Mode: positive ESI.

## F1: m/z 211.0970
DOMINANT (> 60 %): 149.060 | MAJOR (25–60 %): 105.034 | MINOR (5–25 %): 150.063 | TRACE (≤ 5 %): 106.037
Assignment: Likely 2-(2-Hydroxyethoxy)ethyl benzoate, O=C(OCCOCCO)c1ccccc1 (C11H14O4, [M+H]+). tR 3.2 min.
Peak assignments: 149.060 C9H9O2+ (C2H6O2 lost); 105.034 C7H5O+ benzoyl
Chance of each structure for C11H14O4 [M+H]+: 2-(2-Hydroxyethoxy)ethyl benzoate, O=C(OCCOCCO)c1ccccc1: 0.76; other: 0.24

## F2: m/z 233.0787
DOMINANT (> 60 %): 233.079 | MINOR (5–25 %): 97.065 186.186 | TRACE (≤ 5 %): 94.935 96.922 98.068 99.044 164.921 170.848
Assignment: Tentative composition C11H14NaO4+. A better scan would help confirm this. tR 3.2 min.

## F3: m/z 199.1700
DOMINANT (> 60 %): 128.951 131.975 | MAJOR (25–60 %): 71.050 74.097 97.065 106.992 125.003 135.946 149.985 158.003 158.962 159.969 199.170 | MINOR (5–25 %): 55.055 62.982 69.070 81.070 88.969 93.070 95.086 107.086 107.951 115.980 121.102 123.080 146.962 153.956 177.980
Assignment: Ion C12H23O2+, likely [M+H]+ of C12H22O2; structure open. Much of the strong signal is not assigned to this ion. tR 3.2 min.

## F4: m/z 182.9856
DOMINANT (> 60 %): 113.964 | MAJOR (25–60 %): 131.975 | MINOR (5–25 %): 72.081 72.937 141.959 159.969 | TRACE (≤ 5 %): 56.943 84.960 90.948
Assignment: Reads as inorganic or metal-containing ion. tR 3.2 min.

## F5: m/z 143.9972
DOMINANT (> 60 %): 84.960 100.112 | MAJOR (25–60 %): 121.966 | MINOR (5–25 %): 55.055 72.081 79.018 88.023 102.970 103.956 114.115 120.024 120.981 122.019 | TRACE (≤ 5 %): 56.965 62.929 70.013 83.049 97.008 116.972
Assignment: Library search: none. No confident formula. Small ions: 79.018 C5H3O+. tR 3.2 min.

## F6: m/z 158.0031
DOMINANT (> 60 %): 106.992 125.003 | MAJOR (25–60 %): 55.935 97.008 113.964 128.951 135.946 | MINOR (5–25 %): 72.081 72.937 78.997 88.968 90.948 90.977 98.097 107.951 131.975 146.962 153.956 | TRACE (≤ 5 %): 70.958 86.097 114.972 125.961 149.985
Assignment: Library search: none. No confident formula. tR 3.2 min.

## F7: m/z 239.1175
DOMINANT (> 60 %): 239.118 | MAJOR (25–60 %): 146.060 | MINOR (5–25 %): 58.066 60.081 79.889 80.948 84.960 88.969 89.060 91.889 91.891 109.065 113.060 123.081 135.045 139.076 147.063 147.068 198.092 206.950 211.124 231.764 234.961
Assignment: The ion is C15H15N2O+. A better scan would help confirm this. tR 3.2 min.
Peak assignments: 239.118 precursor; 211.124 C14H15N2+ (CO lost); 198.092 C13H12NO+ (C2H3N lost); 147.068 C9H9NO+•; 146.060 C9H8NO+ (C6H7N lost); 123.081 C8H11O+ (C7H4N2 lost); 109.065 C7H9O+ (C8H6N2 lost); 58.066 C3H8N+ (C12H7NO lost)

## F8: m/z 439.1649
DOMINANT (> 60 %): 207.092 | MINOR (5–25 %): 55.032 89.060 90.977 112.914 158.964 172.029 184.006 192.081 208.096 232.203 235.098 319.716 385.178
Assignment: Ion C22H24ClN6O2+, likely [M+H]+ of C22H23ClN6O2; structure open. tR 3.3 min.
Peak assignments: 385.178 C22H21N6O+ (H3ClO lost); 235.098 C14H11N4+; 207.092 C14H11N2+; 192.081 C14H10N+
Chance of each structure for C22H23ClN6O2 [M+H]+: CCCC(O)c1nc(Cl)c(CO)n1Cc1ccc(-c2ccccc2-c2nn[nH]n2)cc1: 0.07; CCCCc1nc(Cl)c(C(O)O)n1Cc1ccc(-c2ccccc2-c2nn[nH]n2)cc1: 0.05; CC(O)CCc1nc(Cl)c(CO)n1Cc1ccc(-c2ccccc2-c2nn[nH]n2)cc1: 0.04; other: 0.84
